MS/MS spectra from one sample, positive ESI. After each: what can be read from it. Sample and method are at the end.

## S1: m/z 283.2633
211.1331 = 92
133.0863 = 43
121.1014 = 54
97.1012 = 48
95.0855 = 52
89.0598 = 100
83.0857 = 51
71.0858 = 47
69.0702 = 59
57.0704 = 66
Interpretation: Low-mass fragments fit 97.1012 C7H13+, 95.0855 C7H11+, 89.0598 C4H9O2+, 83.0857 C6H11+, 71.0858 C5H11+, 69.0702 C5H9+, 57.0704 C4H9+. Commonly read as 89.0598 (polyethylene glycol unit), though other structures fit. It comes off at 2.0 min.

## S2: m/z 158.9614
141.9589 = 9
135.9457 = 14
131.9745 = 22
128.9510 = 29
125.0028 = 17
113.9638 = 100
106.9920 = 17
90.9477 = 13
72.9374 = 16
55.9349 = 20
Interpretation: Reads as inorganic or metal-containing ion. It comes off at 1.9 min.

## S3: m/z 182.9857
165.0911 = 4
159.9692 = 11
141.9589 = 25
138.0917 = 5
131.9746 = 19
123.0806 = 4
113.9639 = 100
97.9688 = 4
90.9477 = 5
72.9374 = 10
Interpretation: Reads as inorganic or metal-containing ion. It comes off at 2.1 min.

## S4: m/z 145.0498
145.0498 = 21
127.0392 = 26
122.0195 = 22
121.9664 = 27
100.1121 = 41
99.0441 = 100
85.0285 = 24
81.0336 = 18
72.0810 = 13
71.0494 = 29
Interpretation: Mass differences fit H2O to 127.0392, CH2O2 to 99.0441, C2H4O2 to 85.0285, C2H2O3 to 71.0494. Low-mass fragments fit 127.0392 C6H7O3+, 99.0441 C5H7O2+, 85.0285 C4H5O2+, 81.0336 C5H5O+, 71.0494 C4H7O+. It comes off at 2.0 min.

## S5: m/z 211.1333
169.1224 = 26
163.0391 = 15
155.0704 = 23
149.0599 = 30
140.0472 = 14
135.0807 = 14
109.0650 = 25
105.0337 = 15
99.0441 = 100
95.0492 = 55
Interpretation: C12H19O3+; most likely C12H18O3 as [M+H]+. No structure assigned. It comes off at 2.1 min.
Peak formulas, by exact mass: m/z 169.1224 C10H17O2+ | m/z 155.0704 C8H11O3+ | m/z 149.0599 C9H9O2+ | m/z 140.0472 C7H8O3+• | m/z 135.0807 C9H11O+ | m/z 109.0650 C7H9O+ | m/z 105.0337 C7H5O+ | m/z 99.0441 C5H7O2+ | m/z 95.0492 C6H7O+

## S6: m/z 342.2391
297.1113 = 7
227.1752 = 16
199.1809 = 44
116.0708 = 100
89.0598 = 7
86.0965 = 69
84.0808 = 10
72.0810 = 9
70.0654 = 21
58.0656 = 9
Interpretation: Tentatively Ile-Ile-Pro, CCC(C)C(N)C(=O)NC(C(=O)N1CCCC1C(=O)O)C(C)CC or a related isomer (C17H31N3O4, [M+H]+). Likely class: Carboxylic acids and derivatives. It comes off at 2.5 min.
Peak formulas, by exact mass: m/z 227.1752 C12H23N2O2+ | m/z 199.1809 C11H23N2O+ | m/z 116.0708 C5H10NO2+ | m/z 86.0965 C5H12N+ | m/z 84.0808 C5H10N+ | m/z 72.0810 C4H10N+ | m/z 70.0654 C4H8N+ | m/z 58.0656 C3H8N+
Structure candidates for C17H31N3O4 [M+H]+, most likely first: 0.24 Ile-Ile-Pro, CCC(C)C(N)C(=O)NC(C(=O)N1CCCC1C(=O)O)C(C)CC | 0.08 Ile-Leu-Pro, CCC(C)C(N)C(=O)NC(CC(C)C)C(=O)N1CCCC1C(=O)O | 0.05 Leu-Ile-Pro, CCC(C)C(NC(=O)C(N)CC(C)C)C(=O)N1CCCC1C(=O)O | 0.05 Leu-Leu-Pro, CC(C)CC(N)C(=O)NC(CC(C)C)C(=O)N1CCCC1C(=O)O | 0.58 other

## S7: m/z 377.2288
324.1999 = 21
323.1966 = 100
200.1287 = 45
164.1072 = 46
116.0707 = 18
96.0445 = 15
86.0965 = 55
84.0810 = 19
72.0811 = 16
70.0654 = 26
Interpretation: C17H33N2O7+; most likely C17H32N2O7 as [M+H]+. No structure assigned. It comes off at 2.1 min.
Peak formulas, by exact mass: m/z 323.1966 C17H27N2O4+ | m/z 200.1287 C10H18NO3+ | m/z 164.1072 C10H14NO+ | m/z 116.0707 C5H10NO2+ | m/z 96.0445 C5H6NO+ | m/z 86.0965 C5H12N+ | m/z 84.0810 C5H10N+ | m/z 72.0811 C4H10N+ | m/z 70.0654 C4H8N+

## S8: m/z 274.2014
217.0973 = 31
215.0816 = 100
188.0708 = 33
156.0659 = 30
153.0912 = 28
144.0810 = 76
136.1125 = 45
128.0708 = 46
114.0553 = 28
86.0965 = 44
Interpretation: Tentative composition C14H28NO4+. A better scan would help confirm this. It comes off at 2.1 min.
Peak formulas, by exact mass: m/z 144.0810 C10H10N+ | m/z 136.1125 C9H14N+ | m/z 128.0708 C6H10NO2+ | m/z 114.0553 C5H8NO2+ | m/z 86.0965 C5H12N+

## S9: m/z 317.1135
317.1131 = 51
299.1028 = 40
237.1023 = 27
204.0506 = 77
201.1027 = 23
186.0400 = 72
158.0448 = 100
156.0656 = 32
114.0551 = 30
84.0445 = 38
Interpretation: C16H17N2O5+; most likely C16H16N2O5 as [M+H]+. No structure assigned. A better scan would help confirm this. It comes off at 2.4 min.
Peak formulas, by exact mass: m/z 317.1131 C16H17N2O5+ (precursor) | m/z 299.1028 C16H15N2O4+ | m/z 237.1023 C15H13N2O+ | m/z 201.1027 C12H13N2O+ | m/z 186.0400 C7H8NO5+ | m/z 158.0448 C6H8NO4+ | m/z 156.0656 C7H10NO3+ | m/z 114.0551 C5H8NO2+ | m/z 84.0445 C4H6NO+
Structure candidates for C16H16N2O5 [M+H]+, most likely first: 0.11 O=C(O)C(O)C(O)CC(O)c1nccc2c1[nH]c1ccccc12 (in silico) | 0.89 other

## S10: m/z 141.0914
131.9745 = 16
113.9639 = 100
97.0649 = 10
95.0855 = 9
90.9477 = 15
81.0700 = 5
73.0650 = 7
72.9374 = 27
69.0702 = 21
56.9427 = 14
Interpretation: Ion formula C8H13O2+; adduct and structure open. A better scan would help confirm this. Much of the strong signal is not assigned to this ion. It comes off at 2.5 min.

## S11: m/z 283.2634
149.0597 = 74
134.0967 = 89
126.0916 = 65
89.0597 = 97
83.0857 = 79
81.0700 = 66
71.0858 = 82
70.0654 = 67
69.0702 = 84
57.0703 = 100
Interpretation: Low-mass fragments fit 89.0597 C4H9O2+, 83.0857 C6H11+, 81.0700 C6H9+, 71.0858 C5H11+, 70.0654 C4H8N+, 69.0702 C5H9+, 57.0703 C4H9+. Commonly read as 89.0597 (polyethylene glycol unit), 70.0654 (proline immonium), though other structures fit. It comes off at 2.2 min.

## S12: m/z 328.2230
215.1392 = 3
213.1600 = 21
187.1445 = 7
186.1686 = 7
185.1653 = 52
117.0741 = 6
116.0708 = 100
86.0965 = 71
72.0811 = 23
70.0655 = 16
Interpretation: Tentatively Leu-Val-Pro, CC(C)CC(N)C(=O)NC(C(=O)N1CCCC1C(=O)O)C(C)C or a related isomer (C16H29N3O4, [M+H]+). Likely class: Carboxylic acids and derivatives. It comes off at 2.0 min.
Peak formulas, by exact mass: m/z 213.1600 C11H21N2O2+ | m/z 187.1445 C9H19N2O2+ | m/z 185.1653 C10H21N2O+ | m/z 116.0708 C5H10NO2+ | m/z 86.0965 C5H12N+ | m/z 72.0811 C4H10N+ | m/z 70.0655 C4H8N+
Structure candidates for C16H29N3O4 [M+H]+, most likely first: 0.10 Ile-Val-Pro, CCC(C)C(N)C(=O)NC(C(=O)N1CCCC1C(=O)O)C(C)C | 0.08 Val-Ile-Pro, CCC(C)C(NC(=O)C(N)C(C)C)C(=O)N1CCCC1C(=O)O | 0.06 Leu-Val-Pro, CC(C)CC(N)C(=O)NC(C(=O)N1CCCC1C(=O)O)C(C)C | 0.04 Val-Leu-Pro, CC(C)CC(NC(=O)C(N)C(C)C)C(=O)N1CCCC1C(=O)O | 0.72 other

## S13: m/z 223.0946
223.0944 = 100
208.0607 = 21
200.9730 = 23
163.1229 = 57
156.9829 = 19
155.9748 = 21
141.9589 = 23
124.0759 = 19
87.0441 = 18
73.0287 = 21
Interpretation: Low-mass fragments fit 87.0441 C4H7O2+, 73.0287 C3H5O2+. It comes off at 1.8 min.

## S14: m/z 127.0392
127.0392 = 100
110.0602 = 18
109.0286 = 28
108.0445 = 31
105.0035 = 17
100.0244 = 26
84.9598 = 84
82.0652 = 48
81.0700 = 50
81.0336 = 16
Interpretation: Ion formula C6H7O3+; adduct and structure open. A better scan would help confirm this. Much of the strong signal is not assigned to this ion. It comes off at 1.9 min.

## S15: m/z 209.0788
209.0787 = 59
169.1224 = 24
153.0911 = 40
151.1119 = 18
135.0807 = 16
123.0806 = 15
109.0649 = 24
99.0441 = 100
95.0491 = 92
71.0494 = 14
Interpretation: Low-mass fragments fit 153.0911 C9H13O2+, 123.0806 C8H11O+, 109.0649 C7H9O+, 99.0441 C5H7O2+, 95.0491 C6H7O+, 71.0494 C4H7O+. It comes off at 2.3 min.

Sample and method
Organism: Homo sapiens
MS platform: Q Exactive
Study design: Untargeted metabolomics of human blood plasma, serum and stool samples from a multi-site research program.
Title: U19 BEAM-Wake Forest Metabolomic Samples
